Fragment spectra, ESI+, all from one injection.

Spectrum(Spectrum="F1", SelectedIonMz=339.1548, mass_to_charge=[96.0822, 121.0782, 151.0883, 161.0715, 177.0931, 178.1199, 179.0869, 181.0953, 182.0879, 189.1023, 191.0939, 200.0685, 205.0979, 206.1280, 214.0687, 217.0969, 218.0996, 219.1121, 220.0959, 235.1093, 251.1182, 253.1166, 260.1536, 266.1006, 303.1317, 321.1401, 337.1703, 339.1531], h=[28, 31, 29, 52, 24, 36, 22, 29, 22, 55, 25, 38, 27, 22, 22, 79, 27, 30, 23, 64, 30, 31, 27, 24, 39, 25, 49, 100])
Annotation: Ion formula probably C16H23N2O6+. The call may need more than this one scan. (p = 0.60). Elutes at 171 s.
Peak formulas, by exact mass: 339.1531 C16H23N2O6+ (precursor); 303.1317 C16H19N2O4+ (2 H2O lost); 266.1006 C13H16NO5+ (C3H7NO lost); 260.1536 C15H20N2O2+•; 253.1166 C12H17N2O4+ (C4H6O2 lost); 235.1093 C12H15N2O3+; 220.0959 C12H14NO3+; 219.1121 C12H15N2O2+; 217.0969 C12H13N2O2+; 205.0979 C11H13N2O2+; 200.0685 C9H12O5+•; 191.0939 C11H13NO2+•; 189.1023 C11H13N2O+; 161.0715 C9H9N2O+

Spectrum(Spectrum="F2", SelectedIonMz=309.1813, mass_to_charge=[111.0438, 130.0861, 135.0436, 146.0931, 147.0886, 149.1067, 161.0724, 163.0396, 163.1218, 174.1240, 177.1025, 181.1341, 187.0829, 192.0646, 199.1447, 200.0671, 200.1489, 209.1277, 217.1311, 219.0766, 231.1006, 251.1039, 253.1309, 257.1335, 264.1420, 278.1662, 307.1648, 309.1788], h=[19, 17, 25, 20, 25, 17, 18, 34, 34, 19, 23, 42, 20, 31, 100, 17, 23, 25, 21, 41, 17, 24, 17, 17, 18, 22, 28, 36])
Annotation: Ion formula probably C16H25N2O4+. The call may need more than this one scan. (p = 0.60). Elutes at 182 s.
Peak formulas, by exact mass: 309.1788 C16H25N2O4+ (precursor); 253.1309 C13H19NO4+•; 251.1039 C12H15N2O4+ (C4H10 lost); 231.1006 C14H15O3+ (C2H10N2O lost); 209.1277 C11H17N2O2+; 199.1447 C10H19N2O2+; 192.0646 C10H10NO3+; 181.1341 C10H17N2O+; 177.1025 C10H13N2O+; 163.1218 C10H15N2+; 163.0396 C9H7O3+; 149.1067 C9H13N2+; 135.0436 C8H7O2+; 130.0861 C6H12NO2+; 111.0438 C6H7O2+
Chance of each structure for C16H24N2O4 [M+H]+: 19% COC(=O)C(Cc1ccc(O)cc1)NC(=O)C(N)CC(C)C; 81% other

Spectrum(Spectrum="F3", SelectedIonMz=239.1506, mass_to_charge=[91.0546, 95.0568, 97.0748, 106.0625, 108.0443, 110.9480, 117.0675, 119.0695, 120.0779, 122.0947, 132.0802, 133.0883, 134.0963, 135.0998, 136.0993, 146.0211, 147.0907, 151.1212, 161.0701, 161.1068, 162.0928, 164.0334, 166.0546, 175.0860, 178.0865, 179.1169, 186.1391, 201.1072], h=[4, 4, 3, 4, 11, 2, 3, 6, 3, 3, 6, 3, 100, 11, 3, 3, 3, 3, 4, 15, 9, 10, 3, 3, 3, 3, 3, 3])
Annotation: Fragments with one fitting formula: 161.1068 C10H13N2+, 134.0963 C9H12N+, 132.0802 C9H10N+. Formula candidates: C11H19N4O2+ (score 0.22, explains 65%). Elutes at 182 s.

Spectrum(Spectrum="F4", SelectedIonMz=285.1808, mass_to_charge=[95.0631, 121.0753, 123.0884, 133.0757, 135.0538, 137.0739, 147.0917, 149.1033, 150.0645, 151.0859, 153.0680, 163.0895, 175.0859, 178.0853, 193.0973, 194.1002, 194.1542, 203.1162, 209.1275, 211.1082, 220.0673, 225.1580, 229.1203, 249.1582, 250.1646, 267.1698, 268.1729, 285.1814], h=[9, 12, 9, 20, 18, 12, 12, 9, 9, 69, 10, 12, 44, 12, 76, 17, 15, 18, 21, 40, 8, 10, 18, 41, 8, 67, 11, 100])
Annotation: Ion formula probably C14H25N2O4+. (p = 0.70). Elutes at 171 s.
Peak formulas, by exact mass: 285.1814 C14H25N2O4+ (precursor); 267.1698 C14H23N2O3+ (H2O lost); 249.1582 C14H21N2O2+ (2 H2O lost); 225.1580 C12H21N2O2+ (C2H4O2 lost); 211.1082 C10H15N2O3+ (C4H10O lost); 209.1275 C11H17N2O2+ (C3H8O2 lost); 203.1162 C12H15N2O+ (C2H10O3 lost); 194.1542 C12H20NO+ (C2H5NO3 lost); 151.0859 C8H11N2O+; 147.0917 C9H11N2+; 133.0757 C8H9N2+; 121.0753 C7H9N2+

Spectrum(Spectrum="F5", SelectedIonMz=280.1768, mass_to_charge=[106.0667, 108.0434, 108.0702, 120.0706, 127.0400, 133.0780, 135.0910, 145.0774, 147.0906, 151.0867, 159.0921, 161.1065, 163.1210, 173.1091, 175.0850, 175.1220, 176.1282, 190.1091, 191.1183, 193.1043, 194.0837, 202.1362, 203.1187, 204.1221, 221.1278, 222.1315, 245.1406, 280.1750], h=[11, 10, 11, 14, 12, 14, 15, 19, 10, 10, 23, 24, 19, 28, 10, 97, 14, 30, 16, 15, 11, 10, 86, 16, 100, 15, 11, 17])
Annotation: Neutral losses: H2O + NH3 to 245.1406. Elutes at 173 s.

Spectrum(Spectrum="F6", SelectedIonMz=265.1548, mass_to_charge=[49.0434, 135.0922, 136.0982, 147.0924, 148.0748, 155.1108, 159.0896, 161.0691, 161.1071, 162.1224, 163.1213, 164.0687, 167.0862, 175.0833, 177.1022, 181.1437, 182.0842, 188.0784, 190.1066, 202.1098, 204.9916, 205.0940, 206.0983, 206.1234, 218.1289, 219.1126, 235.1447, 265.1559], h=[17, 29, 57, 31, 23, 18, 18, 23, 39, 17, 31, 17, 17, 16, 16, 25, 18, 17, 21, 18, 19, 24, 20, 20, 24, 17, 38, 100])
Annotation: Ion formula probably C14H21N2O3+. Elutes at 183 s.

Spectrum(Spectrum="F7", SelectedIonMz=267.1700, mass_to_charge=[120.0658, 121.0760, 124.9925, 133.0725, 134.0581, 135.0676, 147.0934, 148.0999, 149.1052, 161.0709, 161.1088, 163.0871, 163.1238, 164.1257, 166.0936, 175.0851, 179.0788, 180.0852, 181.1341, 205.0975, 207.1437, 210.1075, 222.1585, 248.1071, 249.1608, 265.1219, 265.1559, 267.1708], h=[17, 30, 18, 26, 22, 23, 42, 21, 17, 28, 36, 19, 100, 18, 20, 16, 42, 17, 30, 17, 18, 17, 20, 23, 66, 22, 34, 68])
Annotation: Likely formula C14H22N2O3 ([M+H]+, ion C14H23N2O3+). Elutes at 176 s.

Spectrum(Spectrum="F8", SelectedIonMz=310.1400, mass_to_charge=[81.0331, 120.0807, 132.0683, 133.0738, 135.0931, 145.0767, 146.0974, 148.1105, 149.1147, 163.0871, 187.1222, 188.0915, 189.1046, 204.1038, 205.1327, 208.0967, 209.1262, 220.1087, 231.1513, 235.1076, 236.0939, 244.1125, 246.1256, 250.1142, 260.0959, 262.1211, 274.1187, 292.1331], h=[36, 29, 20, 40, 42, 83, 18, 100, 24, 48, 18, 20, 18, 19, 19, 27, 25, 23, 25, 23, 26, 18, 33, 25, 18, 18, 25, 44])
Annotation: Ion formula probably C14H20N3O5+. Elutes at 166 s.

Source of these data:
Source: Solanum tuberosum
Mass spectrometer: maXis Impact
Study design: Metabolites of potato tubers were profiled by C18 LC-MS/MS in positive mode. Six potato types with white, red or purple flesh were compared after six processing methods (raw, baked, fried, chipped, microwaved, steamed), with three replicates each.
Sample metadata: flesh color: Red; strain: All Red; material: potato tuber; treatment: Chips; method: C18 reversed-phase, positive polarity, maXis Impact
Title: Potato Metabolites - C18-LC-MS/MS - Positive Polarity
